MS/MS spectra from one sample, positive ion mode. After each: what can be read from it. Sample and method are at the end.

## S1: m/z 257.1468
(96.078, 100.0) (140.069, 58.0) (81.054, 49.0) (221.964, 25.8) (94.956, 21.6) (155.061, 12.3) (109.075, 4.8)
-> Tentative composition C10H22N2NaO4+. A better scan would help confirm this. Confidence 0.86. Observed at 385 s.
Fragment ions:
96.078 C4H11NNa+
109.075 C6H9N2+
140.069 C5H11NNaO2+

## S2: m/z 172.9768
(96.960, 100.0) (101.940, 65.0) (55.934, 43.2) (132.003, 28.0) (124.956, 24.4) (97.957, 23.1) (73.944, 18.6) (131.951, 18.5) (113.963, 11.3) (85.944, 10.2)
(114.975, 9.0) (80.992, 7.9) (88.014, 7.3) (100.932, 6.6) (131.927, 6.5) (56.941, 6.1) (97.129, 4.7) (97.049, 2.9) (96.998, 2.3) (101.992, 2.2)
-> Reads as inorganic or metal-containing ion. Confidence 0.80. Observed at 386 s.

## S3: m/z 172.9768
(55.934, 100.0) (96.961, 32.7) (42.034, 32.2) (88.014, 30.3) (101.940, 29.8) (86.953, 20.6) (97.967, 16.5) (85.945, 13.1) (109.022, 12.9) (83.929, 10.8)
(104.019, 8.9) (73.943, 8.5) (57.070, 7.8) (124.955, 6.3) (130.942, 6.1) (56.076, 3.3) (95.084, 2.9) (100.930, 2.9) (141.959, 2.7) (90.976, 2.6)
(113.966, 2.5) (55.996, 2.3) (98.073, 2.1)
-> Reads as inorganic or metal-containing ion. Confidence 0.80. Observed at 386 s.

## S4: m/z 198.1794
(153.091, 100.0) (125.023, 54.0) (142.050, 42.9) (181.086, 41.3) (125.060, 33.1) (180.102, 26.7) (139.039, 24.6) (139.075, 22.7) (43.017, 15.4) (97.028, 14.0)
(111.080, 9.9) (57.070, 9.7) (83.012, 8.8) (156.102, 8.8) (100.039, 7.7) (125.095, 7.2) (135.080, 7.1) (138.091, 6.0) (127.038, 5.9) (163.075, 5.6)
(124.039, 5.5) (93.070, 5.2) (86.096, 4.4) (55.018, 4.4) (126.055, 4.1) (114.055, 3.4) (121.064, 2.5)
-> Not annotated. Observed at 394 s.

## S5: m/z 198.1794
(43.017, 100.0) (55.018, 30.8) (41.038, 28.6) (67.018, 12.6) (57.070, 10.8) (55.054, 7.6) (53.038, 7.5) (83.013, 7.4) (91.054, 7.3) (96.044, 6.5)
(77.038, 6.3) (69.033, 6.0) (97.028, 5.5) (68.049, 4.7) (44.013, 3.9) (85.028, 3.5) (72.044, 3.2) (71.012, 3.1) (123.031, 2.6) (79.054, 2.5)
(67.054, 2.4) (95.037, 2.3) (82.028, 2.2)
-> No annotation. Observed at 394 s.

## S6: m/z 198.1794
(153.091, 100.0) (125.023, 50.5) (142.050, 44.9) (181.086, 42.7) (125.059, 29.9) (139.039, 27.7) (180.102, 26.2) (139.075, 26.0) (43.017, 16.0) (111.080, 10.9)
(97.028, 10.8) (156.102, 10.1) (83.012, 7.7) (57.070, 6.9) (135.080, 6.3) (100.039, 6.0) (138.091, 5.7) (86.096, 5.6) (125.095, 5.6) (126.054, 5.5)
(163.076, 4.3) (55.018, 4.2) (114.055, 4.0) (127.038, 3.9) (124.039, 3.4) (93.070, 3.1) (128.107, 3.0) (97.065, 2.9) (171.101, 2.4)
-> Not annotated. Observed at 397 s.

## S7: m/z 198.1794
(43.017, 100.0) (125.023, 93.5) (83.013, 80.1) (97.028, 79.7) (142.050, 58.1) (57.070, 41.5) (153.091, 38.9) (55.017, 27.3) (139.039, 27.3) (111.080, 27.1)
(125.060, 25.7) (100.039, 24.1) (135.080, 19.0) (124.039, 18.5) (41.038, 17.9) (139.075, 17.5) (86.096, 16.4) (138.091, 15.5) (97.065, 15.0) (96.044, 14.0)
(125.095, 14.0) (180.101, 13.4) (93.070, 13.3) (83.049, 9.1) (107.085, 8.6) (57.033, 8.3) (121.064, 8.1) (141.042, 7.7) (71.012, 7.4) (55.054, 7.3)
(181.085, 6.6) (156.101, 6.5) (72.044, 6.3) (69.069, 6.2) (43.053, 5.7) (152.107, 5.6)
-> Unknown. Observed at 397 s.

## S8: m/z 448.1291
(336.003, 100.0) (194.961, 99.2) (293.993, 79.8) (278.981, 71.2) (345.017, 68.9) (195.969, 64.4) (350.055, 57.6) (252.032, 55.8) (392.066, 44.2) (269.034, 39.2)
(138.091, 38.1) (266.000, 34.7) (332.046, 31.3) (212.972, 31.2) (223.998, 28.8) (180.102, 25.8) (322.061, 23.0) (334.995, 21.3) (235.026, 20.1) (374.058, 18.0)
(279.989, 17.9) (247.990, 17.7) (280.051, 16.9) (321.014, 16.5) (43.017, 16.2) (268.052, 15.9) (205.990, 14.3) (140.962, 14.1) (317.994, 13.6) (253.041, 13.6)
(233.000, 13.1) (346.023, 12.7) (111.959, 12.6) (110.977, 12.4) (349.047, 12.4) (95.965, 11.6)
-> Mass differences fit C4H8 to 392.066. By mass alone: 138.091 C8H12NO+, 43.017 C2H3O+. Observed at 397 s.

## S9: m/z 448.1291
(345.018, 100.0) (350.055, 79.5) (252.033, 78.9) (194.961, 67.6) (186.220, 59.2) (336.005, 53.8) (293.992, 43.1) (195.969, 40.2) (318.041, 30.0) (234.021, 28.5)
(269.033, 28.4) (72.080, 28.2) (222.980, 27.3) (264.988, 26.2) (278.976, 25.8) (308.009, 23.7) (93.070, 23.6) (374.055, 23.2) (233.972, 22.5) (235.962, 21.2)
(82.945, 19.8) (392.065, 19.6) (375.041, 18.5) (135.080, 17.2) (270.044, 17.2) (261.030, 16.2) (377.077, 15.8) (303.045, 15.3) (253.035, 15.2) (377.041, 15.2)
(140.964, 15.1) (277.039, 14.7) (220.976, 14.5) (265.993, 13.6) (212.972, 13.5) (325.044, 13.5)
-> Mass differences fit C4H8 to 392.065. By mass alone: 135.080 C9H11O+, 93.070 C7H9+, 72.080 C4H10N+. Observed at 405 s.

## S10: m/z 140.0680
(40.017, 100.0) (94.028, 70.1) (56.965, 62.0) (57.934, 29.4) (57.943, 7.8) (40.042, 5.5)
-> Tentative composition C5H11NNaO2+. A better scan would help confirm this. Observed at 406 s.

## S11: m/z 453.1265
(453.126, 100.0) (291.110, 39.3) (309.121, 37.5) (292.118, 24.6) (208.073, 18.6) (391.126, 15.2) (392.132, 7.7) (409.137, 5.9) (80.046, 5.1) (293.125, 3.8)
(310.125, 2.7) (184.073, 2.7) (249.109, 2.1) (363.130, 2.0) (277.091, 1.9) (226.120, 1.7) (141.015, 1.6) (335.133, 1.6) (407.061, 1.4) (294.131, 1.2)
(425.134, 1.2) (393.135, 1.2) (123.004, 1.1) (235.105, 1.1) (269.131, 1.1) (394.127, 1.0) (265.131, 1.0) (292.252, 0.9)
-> Likely formula C21H22N2O8 ([M+Na]+, ion C21H22N2NaO8+). This ion alone may not settle the call. Confidence 0.79. Observed at 407 s.
Fragment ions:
80.046 C3H7NNa+
141.015 C4H6NaO4+
184.073 C10H11NNaO+
208.073 C12H11NNaO+
226.120 C13H17NNaO+
277.091 C11H17O8+
291.110 C16H16N2NaO2+
292.118 C15H18NO5+
293.125 C16H18N2NaO2+
363.130 C19H20N2NaO4+ (loss of C2H2O4)
391.126 C20H20N2NaO5+ (loss of CH2O3)
409.137 C20H22N2NaO6+ (loss of CO2)
453.126 C21H22N2NaO8+ precursor

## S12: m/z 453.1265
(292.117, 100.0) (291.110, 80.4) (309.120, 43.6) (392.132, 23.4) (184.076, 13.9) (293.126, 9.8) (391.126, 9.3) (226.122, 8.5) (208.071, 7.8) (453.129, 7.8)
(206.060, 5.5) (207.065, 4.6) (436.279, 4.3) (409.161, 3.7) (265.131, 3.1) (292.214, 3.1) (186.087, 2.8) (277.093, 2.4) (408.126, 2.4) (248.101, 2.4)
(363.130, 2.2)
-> Likely formula C21H22N2O8 ([M+Na]+, ion C21H22N2NaO8+). This ion alone may not settle the call. Confidence 0.79. Observed at 407 s.
Fragment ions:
206.060 C14H8NO+
207.065 C11H11O4+
226.122 C15H16NO+
291.110 C16H16N2NaO2+
292.117 C15H18NO5+
293.126 C16H18N2NaO2+
309.120 C16H18N2NaO3+
391.126 C20H20N2NaO5+ (loss of CH2O3)
453.129 C21H22N2NaO8+ precursor

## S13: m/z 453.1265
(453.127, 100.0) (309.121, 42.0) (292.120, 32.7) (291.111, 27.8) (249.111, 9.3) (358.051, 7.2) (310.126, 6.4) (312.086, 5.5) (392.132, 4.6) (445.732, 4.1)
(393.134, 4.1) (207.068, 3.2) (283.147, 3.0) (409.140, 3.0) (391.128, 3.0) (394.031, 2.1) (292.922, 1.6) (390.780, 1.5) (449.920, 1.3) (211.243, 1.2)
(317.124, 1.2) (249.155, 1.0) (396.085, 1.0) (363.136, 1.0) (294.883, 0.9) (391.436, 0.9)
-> Likely formula C21H22N2O8 ([M+Na]+, ion C21H22N2NaO8+). This ion alone may not settle the call. Confidence 0.79. Observed at 411 s.
Fragment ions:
249.111 C14H17O4+
291.111 C18H15N2O2+
292.120 C18H16N2O2+•
312.086 C17H14NO5+
358.051 C15H13NNaO8+ (loss of C6H9N)
453.127 C21H22N2NaO8+ precursor

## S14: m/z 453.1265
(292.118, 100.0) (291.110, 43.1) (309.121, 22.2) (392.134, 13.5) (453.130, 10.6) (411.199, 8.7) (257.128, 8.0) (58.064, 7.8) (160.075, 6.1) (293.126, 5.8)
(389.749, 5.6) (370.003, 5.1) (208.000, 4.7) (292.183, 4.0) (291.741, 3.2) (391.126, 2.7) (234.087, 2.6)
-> Likely formula C21H22N2O8 ([M+Na]+, ion C21H22N2NaO8+). This ion alone may not settle the call. Confidence 0.79. Observed at 411 s.
Fragment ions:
58.064 C3H8N+
160.075 C10H10NO+
257.128 C15H17N2O2+
291.110 C16H16N2NaO2+
292.118 C15H18NO5+
293.126 C16H18N2NaO2+
453.130 C21H22N2NaO8+ precursor

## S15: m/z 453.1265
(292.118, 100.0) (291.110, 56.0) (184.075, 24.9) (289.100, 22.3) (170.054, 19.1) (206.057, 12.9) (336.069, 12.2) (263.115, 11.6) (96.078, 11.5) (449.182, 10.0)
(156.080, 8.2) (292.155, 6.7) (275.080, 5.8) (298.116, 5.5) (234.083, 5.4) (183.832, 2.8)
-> Likely formula C21H22N2O8 ([M+Na]+, ion C21H22N2NaO8+). This ion alone may not settle the call. Confidence 0.79. Observed at 411 s.
Fragment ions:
96.078 C4H11NNa+
156.080 C11H10N+
184.075 C12H10NO+
206.057 C12H9NNaO+
263.115 C15H16N2NaO+
275.080 C17H11N2O2+
291.110 C16H16N2NaO2+
292.118 C15H18NO5+
336.069 C13H15NNaO8+

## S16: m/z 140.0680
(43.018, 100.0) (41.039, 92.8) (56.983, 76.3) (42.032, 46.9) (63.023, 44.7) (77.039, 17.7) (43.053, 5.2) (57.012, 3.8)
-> Likely formula C5H11NO2 ([M+Na]+, ion C5H11NNaO2+). A better scan would help confirm this. Confidence 0.71. Observed at 412 s.
Fragment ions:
41.039 C3H5+ (loss of C2H6NNaO2)
43.018 C2H3O+ (loss of C3H8NNaO)
63.023 C5H3+ (loss of H8NNaO2)

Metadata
Species: Aspergillus section Flavi
Mass spectrometer: Agilent Quadrupole Time-of-Flight LC/MS
Preparation in this study: Three-point inoculation on CYA, 7 days at 25 C in the dark; plugs extracted with isopropanol:ethyl acetate (1:3) with 1% formic acid, sonicated, dried, redissolved in methanol; Agilent QTOF LC-MS/MS, positive ESI.
Time: 7 days
Medium: Czapek yeast agar (CYA)
Material: agar culture plugs
Extract: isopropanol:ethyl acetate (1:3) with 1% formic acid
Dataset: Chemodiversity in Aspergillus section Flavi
